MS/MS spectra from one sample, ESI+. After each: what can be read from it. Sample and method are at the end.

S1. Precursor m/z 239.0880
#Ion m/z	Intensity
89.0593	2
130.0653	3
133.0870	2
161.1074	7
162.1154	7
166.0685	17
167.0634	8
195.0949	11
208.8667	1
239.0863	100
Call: By mass alone: 89.0593 C4H9O2+. Retention 156 s.

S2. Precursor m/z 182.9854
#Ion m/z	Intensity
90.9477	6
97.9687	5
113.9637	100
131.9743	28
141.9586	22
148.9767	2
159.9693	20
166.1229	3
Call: Reads as inorganic or metal-containing ion. Retention 157 s.

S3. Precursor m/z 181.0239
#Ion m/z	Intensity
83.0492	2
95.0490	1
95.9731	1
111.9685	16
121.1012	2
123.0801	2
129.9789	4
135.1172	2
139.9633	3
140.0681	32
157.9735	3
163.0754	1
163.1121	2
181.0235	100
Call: Unassigned. Retention 166 s.

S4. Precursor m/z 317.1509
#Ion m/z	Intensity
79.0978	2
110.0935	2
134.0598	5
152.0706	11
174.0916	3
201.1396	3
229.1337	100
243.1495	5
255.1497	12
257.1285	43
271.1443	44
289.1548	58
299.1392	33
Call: Precursor loses H2O to 299.1392, CO to 289.1548, CH2O2 to 271.1443, C2H4O2 to 257.1285. Main product ions: 289.1548 C16H21N2O3+, 229.1337 C14H17N2O+. C17H21N2O4+; most likely C17H20N2O4 as [M+H]+. No structure assigned. Class: Tetrapyrroles and derivatives. Retention 192 s.
Ranked candidates for C17H20N2O4 [M+H]+: CCC1=C(C)C(=O)NC1=Cc1[nH]c(C=O)c(CCC(=O)O)c1C (in silico): 0.11; CCC1=C(C)C(=Cc2[nH]c(C=O)c(CCC(=O)O)c2C)NC1=O (in silico): 0.05; other: 0.84

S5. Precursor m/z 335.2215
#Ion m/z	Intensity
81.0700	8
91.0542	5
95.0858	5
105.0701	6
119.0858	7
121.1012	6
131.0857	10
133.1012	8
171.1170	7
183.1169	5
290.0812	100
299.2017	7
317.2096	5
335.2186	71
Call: By mass alone: 133.1012 C10H13+, 131.0857 C10H11+, 81.0700 C6H9+. Retention 221 s.

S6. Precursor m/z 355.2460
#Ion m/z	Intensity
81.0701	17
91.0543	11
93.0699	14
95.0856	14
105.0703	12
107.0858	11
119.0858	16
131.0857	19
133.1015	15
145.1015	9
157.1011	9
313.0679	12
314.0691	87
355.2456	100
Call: C18H36NaO5+; most likely C18H36O5 as [M+Na]+. No structure assigned. This ion alone may not settle the call. Retention 225 s.

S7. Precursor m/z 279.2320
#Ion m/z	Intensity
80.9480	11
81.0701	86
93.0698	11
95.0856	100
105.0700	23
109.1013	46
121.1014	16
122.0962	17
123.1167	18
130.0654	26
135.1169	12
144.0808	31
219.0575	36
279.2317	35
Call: Likely the lipid FA 18:3 (C18H30O2, [M+H]+). Retention 234 s.

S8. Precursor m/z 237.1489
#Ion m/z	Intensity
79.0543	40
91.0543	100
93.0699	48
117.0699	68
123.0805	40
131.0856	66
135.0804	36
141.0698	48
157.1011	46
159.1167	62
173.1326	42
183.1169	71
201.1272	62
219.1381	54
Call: Precursor loses H2O to 219.1381, 2 H2O to 201.1272, 3 H2O to 183.1169, CH2O2 + H2O to 173.1326. By mass alone: 131.0856 C10H11+, 117.0699 C9H9+, 91.0543 C7H7+. Often a marker: 91.0543 (benzyl or tropylium); isomers are possible. Retention 245 s.

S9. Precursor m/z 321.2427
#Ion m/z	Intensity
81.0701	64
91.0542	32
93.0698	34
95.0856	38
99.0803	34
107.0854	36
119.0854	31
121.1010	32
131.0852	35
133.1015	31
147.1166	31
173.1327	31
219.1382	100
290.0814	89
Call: C20H33O3+; most likely C20H32O3 as [M+H]+. No structure assigned. Retention 252 s.

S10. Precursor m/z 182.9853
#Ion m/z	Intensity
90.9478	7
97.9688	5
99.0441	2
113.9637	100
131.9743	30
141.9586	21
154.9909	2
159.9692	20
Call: Reads as inorganic or metal-containing ion. Retention 254 s.

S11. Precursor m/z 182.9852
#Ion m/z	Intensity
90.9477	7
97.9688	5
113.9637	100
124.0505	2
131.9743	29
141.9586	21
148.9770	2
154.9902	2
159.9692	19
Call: Reads as inorganic or metal-containing ion. Retention 260 s.

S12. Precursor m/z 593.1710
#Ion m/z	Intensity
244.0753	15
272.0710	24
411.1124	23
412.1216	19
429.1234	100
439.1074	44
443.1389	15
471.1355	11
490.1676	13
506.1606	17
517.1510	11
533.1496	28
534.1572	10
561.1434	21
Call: Precursor loses CH4O to 561.1434, C2H4O2 to 533.1496. Retention 266 s.

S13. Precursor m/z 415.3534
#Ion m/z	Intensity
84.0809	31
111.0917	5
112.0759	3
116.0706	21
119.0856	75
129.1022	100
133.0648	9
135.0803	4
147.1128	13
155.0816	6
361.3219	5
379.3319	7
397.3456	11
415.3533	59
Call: Peaks explained: 147.1128 C6H15N2O2+, 133.0648 C9H9O+, 129.1022 C6H13N2O+, 119.0856 C9H11+, 116.0706 C5H10NO2+, 84.0809 C5H10N+. C23H47N2O4+; most likely C23H46N2O4 as [M+H]+. No structure assigned. Retention 272 s.
Ranked candidates for C23H46N2O4 [M+H]+: CCCCCCCCCCCCCCC(O)CC(=O)NC(CCCCN)C(=O)O: 0.30; other: 0.70

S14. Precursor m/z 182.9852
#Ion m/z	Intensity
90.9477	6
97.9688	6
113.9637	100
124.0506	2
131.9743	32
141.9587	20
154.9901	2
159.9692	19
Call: Reads as inorganic or metal-containing ion. Retention 277 s.

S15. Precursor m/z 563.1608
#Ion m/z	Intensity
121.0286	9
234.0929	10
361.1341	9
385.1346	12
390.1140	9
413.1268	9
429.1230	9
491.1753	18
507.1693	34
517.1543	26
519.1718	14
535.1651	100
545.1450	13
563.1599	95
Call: Precursor loses CO to 535.1651, CO2 to 519.1718, CH2O2 to 517.1543. Main product ions: 535.1651 C35H23N2O4+, 517.1543 C35H21N2O3+, 507.1693 C34H23N2O3+, 491.1753 C34H23N2O2+. Best ion formula, uncertain: C36H23N2O5+. Retention 278 s.

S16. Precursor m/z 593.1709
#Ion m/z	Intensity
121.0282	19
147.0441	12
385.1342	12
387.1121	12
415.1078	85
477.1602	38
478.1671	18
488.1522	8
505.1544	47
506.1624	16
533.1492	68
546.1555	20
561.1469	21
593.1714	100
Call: Precursor loses C2H4O2 to 533.1492. Ranked ion formulas (unconfirmed): C24H33O17+ (score 0.90, explains 92%). Under C24H33O17+: main product ions: 561.1469 C23H29O16+, 533.1492 C22H29O15+, 505.1544 C21H29O14+, 477.1602 C20H29O13+, 415.1078 C14H23O14+, 121.0282 C7H5O2+. Retention 280 s.

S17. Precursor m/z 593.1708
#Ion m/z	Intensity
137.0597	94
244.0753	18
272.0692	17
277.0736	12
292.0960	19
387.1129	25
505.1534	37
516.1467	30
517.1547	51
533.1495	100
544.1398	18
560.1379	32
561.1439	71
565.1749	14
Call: Precursor loses CO to 565.1749, CH4O to 561.1439, C2H4O2 to 533.1495. Fragments: 561.1439 C36H21N2O5+, 533.1495 C35H21N2O4+, 137.0597 C8H9O2+. Best ion formula, uncertain: C37H25N2O6+. Retention 286 s.

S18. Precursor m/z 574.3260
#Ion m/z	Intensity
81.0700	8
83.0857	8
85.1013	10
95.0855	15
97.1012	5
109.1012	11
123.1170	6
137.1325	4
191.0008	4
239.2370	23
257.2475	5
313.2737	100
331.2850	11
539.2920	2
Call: A weak lead: SQMG 16:0, C25H48O11S, [M+NH4]+. Retention 291 s.

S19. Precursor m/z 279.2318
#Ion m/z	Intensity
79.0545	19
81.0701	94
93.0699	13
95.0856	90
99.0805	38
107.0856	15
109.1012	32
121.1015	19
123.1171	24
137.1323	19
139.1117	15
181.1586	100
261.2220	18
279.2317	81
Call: Precursor loses H2O to 261.2220. Likely the lipid FA 18:3 (C18H30O2, [M+H]+). Retention 292 s.

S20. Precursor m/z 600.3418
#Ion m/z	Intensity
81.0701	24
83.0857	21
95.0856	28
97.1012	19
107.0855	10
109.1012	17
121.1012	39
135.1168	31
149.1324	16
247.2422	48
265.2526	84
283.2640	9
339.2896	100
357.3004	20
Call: A weak lead: SQMG 18:1, C27H50O11S, [M+NH4]+. Retention 294 s.

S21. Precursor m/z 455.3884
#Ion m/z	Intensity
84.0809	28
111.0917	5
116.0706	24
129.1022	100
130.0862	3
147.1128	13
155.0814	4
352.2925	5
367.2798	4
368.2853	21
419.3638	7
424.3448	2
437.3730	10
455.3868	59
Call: By mass alone: 129.1022 C6H13N2O+, 116.0706 C5H10NO2+, 84.0809 C5H10N+. Often a marker: 84.0809 (lysine or pipecolate immonium); isomers are possible. Retention 294 s.

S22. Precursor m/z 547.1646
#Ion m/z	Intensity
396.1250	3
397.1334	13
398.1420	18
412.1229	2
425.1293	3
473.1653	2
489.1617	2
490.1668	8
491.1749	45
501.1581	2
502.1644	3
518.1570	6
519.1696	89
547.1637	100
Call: Precursor loses CO to 519.1696. Ranked ion formulas (unconfirmed): C21H32NaO15+ (score 0.31, explains 95%). Retention 306 s.

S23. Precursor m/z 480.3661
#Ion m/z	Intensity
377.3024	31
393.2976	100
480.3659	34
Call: Best ion formula, uncertain: C26H51NNaO5+. A better scan would help confirm this. Retention 310 s.

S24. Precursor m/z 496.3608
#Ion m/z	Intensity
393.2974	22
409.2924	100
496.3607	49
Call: Best ion formula, uncertain: C26H51NNaO6+. A better scan would help confirm this. Retention 311 s.

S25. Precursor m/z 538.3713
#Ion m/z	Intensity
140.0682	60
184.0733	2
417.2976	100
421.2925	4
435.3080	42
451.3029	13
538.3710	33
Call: Best ion formula, uncertain: C28H53NNaO7+. A better scan would help confirm this. Retention 315 s.

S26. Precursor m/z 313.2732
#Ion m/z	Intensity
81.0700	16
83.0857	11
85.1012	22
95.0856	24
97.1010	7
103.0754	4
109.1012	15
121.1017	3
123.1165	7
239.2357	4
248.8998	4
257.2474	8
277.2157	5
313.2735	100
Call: Fragment formulas: 95.0856 C7H11+, 85.1012 C6H13+. Likely the lipid MG 16:0 (C19H38O4, [M+H-H2O]+). Retention 319 s.

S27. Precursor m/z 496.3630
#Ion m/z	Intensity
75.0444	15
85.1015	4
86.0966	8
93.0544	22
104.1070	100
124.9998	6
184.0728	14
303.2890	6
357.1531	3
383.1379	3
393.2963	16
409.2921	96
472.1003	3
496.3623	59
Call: Best ion formula, uncertain: C26H51NNaO6+. A better scan would help confirm this. Retention 320 s.

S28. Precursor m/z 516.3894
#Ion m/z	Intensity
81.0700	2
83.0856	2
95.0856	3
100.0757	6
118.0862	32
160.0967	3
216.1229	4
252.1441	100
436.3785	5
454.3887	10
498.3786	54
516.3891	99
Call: Precursor loses H2O to 498.3786. [M+H]+ of C28H53NO7; a weak lead is LDGCC 18:1, CCCCCCCCC=CCCCCCCCC(=O)OCC(O)COC(OCC[N+](C)(C)C)C(=O)[O-] or something close to it. Retention 321 s.
Ranked candidates for C28H53NO7 [M+H]+: LDGCC 18:1, CCCCCCCCC=CCCCCCCCC(=O)OCC(O)COC(OCC[N+](C)(C)C)C(=O)[O-]: 0.28; other: 0.72

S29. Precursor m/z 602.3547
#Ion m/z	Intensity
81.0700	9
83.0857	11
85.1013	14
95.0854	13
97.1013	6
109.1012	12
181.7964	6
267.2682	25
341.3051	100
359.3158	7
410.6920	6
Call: A weak lead: SQMG 18:0, C27H52O11S, [M+NH4]+. Retention 322 s.

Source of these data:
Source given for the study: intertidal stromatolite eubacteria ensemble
Acquired on: Q Exactive
Preparation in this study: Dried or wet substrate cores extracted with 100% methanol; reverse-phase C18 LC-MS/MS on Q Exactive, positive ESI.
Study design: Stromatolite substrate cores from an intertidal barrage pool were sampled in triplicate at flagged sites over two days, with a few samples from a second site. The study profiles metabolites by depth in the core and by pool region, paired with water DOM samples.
Run details: time: day 2; core depth: top; material: stromatolite substrate core; setting: Middle of pool; method: C18 reverse phase, positive ESI, Q Exactive; extract: methanol (100%)
Study: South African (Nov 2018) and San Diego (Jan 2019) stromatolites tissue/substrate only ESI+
